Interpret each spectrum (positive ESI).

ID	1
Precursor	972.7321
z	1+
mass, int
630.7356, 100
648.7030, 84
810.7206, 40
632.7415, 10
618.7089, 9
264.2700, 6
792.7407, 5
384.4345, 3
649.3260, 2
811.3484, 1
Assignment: Composition C54H102NO13+; not identified further. Class: Sphingolipids. A better scan would help confirm this. Confidence 0.98. RT 61.6 min.
Annotated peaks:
  648.7030 = C44H90NO+
  792.7407 = C50H98NO5+
  810.7206 = C49H96NO7+

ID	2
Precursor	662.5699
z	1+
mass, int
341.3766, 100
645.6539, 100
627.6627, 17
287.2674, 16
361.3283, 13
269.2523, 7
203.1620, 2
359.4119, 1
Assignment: Ion formula probably C41H76NO5+. RT 61.7 min.

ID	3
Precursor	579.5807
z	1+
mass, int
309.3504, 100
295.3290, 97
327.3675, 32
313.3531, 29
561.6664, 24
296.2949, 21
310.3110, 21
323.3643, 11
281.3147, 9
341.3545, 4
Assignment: Ion formula probably C37H75N2O2+. Some main peaks are unassigned, so the spectrum may be mixed. RT 61.7 min.

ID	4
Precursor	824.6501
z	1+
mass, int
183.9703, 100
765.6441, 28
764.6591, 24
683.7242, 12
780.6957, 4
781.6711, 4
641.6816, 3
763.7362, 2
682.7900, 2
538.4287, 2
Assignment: Ion formula probably C48H91NO7P+. A better scan would help confirm this. Some main peaks are unassigned, so the spectrum may be mixed. RT 61.7 min.

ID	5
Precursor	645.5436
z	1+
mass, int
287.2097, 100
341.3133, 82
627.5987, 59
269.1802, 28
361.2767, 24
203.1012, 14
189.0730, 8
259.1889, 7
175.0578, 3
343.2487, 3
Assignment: Ion formula probably C41H73O5+. A better scan would help confirm this. Some main peaks are unassigned, so the spectrum may be mixed. RT 61.8 min.

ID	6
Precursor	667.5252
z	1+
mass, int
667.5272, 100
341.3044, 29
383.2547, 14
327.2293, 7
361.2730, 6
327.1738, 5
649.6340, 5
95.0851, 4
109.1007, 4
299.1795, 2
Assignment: Ion formula probably C41H72NaO5+. RT 61.8 min.
Annotated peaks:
  95.0851 = C7H11+
  109.1007 = C8H13+
  327.2293 = C20H32NaO2+
  341.3044 = C21H41O3+
  361.2730 = C23H37O3+
  383.2547 = C23H36NaO3+
  667.5272 = C41H72NaO5+ (precursor)

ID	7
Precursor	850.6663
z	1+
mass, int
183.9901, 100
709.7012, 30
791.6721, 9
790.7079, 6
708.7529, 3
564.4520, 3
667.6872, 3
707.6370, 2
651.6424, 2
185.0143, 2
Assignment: Ion formula probably C50H93NO7P+. A better scan would help confirm this. RT 61.8 min.

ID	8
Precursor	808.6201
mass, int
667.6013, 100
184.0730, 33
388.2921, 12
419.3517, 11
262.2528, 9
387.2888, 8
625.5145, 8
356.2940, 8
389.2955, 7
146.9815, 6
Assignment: Ion formula probably C47H87NO7P+. Class: Glycerophospholipids. Confidence 0.84. RT 61.8 min.
Annotated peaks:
  184.0730 = C5H15NO4P+
  262.2528 = C18H32N+
  356.2940 = C24H38NO+
  387.2888 = C25H39O3+
  419.3517 = C27H47O3+
  625.5145 = C34H74O7P+
  667.6013 = C45H79O3+

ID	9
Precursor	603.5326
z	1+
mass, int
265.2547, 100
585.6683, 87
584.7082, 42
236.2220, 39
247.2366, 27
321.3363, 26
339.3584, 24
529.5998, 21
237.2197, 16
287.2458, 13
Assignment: Composition C39H71O4+; not identified further. A better scan would help confirm this. Some main peaks are unassigned, so the spectrum may be mixed. RT 61.9 min.

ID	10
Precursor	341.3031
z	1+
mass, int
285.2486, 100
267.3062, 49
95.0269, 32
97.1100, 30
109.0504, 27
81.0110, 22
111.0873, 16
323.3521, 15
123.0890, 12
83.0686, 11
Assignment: Ion formula probably C21H41O3+. A better scan would help confirm this. Some main peaks are unassigned, so the spectrum may be mixed. RT 61.9 min.

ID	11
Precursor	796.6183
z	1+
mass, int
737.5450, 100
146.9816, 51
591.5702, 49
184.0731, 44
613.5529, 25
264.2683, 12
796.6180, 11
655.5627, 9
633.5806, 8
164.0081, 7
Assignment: Ion formula probably C44H88NNaO7P+. Class: Glycerophospholipids. Confidence 0.80. RT 62.0 min.
Annotated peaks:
  146.9816 = C2H5NaO4P+
  164.0081 = C2H8NNaO4P+
  264.2683 = C18H34N+
  737.5450 = C41H79NaO7P+ (loss of C3H9N)
  796.6180 = C44H88NNaO7P+ (precursor)

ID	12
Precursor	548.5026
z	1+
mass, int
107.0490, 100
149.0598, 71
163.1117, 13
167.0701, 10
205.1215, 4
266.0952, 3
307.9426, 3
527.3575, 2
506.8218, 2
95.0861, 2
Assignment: Likely Irganox 1076, CCCCCCCCCCCCCCCCCCOC(=O)CCc1cc(C(C)(C)C)c(O)c(C(C)(C)C)c1 or a close isomer (C35H62O3, [M+NH4]+). Class: Fatty Acyls. Confidence 0.81. RT 62.2 min.
Candidates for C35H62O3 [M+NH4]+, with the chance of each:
  Irganox 1076, CCCCCCCCCCCCCCCCCCOC(=O)CCc1cc(C(C)(C)C)c(O)c(C(C)(C)C)c1 81%
  other 19%
Annotated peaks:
  107.0490 = C7H7O+
  149.0598 = C9H9O2+
  163.1117 = C11H15O+
  167.0701 = C9H11O3+

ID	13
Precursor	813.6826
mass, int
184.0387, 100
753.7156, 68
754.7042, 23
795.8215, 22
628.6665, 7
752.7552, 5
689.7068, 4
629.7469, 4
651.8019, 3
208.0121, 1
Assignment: Ion formula probably C47H94N2O6P+. This ion alone may not settle the call. RT 62.3 min.

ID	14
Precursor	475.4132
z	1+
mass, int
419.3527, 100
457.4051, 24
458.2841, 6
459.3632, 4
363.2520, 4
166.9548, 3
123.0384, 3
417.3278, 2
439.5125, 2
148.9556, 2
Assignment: Ion formula probably C31H55O3+. Confidence 0.67. RT 62.3 min.
Annotated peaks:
  419.3527 = C27H47O3+ (loss of C4H8)
  457.4051 = C31H53O2+ (loss of H2O)

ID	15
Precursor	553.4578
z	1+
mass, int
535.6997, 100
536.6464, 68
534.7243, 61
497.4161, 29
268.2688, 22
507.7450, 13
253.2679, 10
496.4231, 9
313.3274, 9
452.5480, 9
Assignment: Ion formula probably C35H62NaO3+. This ion alone may not settle the call. RT 62.3 min.

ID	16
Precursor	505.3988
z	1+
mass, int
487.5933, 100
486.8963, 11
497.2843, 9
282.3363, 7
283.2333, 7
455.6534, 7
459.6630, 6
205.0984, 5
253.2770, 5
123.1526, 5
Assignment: Ion formula probably C30H53N2O4+. A better scan would help confirm this. RT 62.4 min.

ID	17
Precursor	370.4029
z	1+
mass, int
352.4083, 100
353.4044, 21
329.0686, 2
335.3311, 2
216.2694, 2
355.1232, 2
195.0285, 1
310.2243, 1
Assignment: Composition C24H52NO+; not identified further. A better scan would help confirm this. RT 62.5 min.

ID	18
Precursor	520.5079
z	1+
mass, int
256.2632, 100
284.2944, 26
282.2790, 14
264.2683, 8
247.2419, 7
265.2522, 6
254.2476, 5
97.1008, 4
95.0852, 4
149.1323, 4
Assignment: Tentatively N-hexadecanoyloctadec-9-enamide, CCCCCCCCC=CCCCCCCCC(=O)NC(=O)CCCCCCCCCCCCCCC or a related isomer (C34H65NO2, [M+H]+). Class: Fatty Acyls. Confidence 0.61. RT 62.5 min.
Candidates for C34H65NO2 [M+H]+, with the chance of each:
  N-hexadecanoyloctadec-9-enamide, CCCCCCCCC=CCCCCCCCC(=O)NC(=O)CCCCCCCCCCCCCCC 61%
  other 39%
Annotated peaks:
  95.0852 = C7H11+
  97.1008 = C7H13+
  149.1323 = C11H17+
  247.2419 = C18H31+
  254.2476 = C16H32NO+
  256.2632 = C16H34NO+
  264.2683 = C18H34N+
  265.2522 = C18H33O+
  282.2790 = C18H36NO+
  284.2944 = C18H38NO+

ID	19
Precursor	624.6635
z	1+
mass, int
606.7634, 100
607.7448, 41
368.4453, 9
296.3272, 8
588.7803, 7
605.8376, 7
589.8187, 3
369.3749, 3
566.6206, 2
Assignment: Reads as inorganic or metal-containing ion. Confidence 0.80. RT 62.6 min.

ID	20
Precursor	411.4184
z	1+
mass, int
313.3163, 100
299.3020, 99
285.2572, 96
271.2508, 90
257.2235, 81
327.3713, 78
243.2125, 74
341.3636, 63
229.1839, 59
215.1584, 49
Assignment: Ion formula probably C27H55O2+. A better scan would help confirm this. Some main peaks are unassigned, so the spectrum may be mixed. RT 62.6 min.

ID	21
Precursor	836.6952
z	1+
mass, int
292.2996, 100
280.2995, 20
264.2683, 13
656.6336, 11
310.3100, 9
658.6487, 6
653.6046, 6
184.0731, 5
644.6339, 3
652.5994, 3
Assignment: Tentatively the lipid HexCer 44:3;O2 (C50H93NO8, [M+H]+). Confidence 0.65. RT 62.6 min.
Annotated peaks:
  264.2683 = C18H34N+
  280.2995 = C19H38N+
  292.2996 = C20H38N+
  310.3100 = C20H40NO+
  653.6046 = C41H81O5+
  656.6336 = C44H82NO2+
  658.6487 = C44H84NO2+

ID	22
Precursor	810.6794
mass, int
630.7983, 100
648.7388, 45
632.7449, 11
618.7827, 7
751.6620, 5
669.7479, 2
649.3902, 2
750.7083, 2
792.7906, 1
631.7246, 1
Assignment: Ion formula probably C48H92NO8+. A better scan would help confirm this. Some main peaks are unassigned, so the spectrum may be mixed. RT 62.6 min.

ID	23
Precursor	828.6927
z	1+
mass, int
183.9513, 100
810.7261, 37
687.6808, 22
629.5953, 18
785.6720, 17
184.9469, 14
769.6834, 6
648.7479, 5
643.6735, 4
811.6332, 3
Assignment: Ion formula probably C48H94NO9+. A better scan would help confirm this. Some main peaks are unassigned, so the spectrum may be mixed. RT 62.6 min.

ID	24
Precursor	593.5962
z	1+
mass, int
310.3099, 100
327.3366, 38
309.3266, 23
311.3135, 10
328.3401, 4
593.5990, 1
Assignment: Likely CCCCCCCCCCCCCCCCCC(=O)NCCNC(=O)CCCCCCCCCCCCCCCCC or a close isomer (C38H76N2O2, [M+H]+). Class: Fatty Acyls. Confidence 0.75. RT 62.7 min.
Candidates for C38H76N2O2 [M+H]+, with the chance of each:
  CCCCCCCCCCCCCCCCCC(=O)NCCNC(=O)CCCCCCCCCCCCCCCCC 75%
  other 25%
Annotated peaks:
  309.3266 = C20H41N2+
  310.3099 = C20H40NO+
  327.3366 = C20H43N2O+
  593.5990 = C38H77N2O2+ (precursor)

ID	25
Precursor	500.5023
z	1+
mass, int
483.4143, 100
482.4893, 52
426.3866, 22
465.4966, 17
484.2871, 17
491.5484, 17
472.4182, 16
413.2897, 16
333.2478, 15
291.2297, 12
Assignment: Ion formula probably C31H66NO3+. Some main peaks are unassigned, so the spectrum may be mixed. RT 62.7 min.

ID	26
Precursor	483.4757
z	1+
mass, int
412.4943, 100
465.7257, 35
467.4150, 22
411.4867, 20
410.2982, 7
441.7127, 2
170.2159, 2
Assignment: Ion formula probably C31H63O3+. A better scan would help confirm this. RT 62.7 min.

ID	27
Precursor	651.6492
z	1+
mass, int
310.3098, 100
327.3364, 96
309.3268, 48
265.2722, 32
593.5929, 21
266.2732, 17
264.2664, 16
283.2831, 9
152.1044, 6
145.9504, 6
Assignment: Reads as inorganic or metal-containing ion. A better scan would help confirm this. Confidence 0.78. RT 62.7 min.

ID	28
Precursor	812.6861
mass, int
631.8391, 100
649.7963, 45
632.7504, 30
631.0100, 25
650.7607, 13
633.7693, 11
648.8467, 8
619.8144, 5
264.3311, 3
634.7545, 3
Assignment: Ion formula probably C48H95NO6P+. This ion alone may not settle the call. Some main peaks are unassigned, so the spectrum may be mixed. RT 62.8 min.

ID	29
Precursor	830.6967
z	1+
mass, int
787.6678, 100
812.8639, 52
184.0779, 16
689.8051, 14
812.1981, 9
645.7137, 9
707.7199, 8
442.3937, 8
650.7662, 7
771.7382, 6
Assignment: Ion formula probably C48H97NO7P+. Some main peaks are unassigned, so the spectrum may be mixed. RT 62.8 min.

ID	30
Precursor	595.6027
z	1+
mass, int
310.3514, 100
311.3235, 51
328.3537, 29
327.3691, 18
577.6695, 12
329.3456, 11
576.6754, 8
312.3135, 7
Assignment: Ion formula probably C38H77N2O2+. The selected precursor is its M+2 isotope peak. RT 62.8 min.

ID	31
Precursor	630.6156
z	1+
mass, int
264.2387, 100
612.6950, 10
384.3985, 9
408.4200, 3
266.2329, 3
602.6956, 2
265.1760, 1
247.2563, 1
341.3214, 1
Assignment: Composition C42H80NO2+; not identified further. A better scan would help confirm this. Some main peaks are unassigned, so the spectrum may be mixed. RT 62.8 min.

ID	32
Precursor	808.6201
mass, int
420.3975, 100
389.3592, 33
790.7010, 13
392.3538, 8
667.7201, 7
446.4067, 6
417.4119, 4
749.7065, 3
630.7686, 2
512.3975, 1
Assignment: Composition C47H87NO7P+; not identified further. Class: Glycerophospholipids. A better scan would help confirm this. Confidence 0.98. RT 62.9 min.

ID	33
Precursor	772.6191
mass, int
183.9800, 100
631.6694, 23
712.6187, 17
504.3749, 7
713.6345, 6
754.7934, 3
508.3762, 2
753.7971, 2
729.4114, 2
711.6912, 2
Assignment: Tentatively the lipid PC O-36:2 (C44H86NO7P, [M+H]+). A better scan would help confirm this. Confidence 0.68. RT 63.0 min.

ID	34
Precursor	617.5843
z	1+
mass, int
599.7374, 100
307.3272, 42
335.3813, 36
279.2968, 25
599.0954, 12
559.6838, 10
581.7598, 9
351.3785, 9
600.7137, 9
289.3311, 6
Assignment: Ion formula probably C41H77O3+. A better scan would help confirm this. Some main peaks are unassigned, so the spectrum may be mixed. RT 63.2 min.

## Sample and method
Species: Homo sapiens
MS platform: LTQ Orbitrap Velos
Study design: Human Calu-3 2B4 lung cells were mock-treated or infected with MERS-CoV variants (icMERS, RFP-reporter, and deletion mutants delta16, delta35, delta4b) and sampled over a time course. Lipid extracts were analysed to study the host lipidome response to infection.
Method: lipidomics, positive mode
Treatment: MERS-CoV delta4b mutant infection
Material: Calu-3 2B4 cells
Time: 12 hours
Study: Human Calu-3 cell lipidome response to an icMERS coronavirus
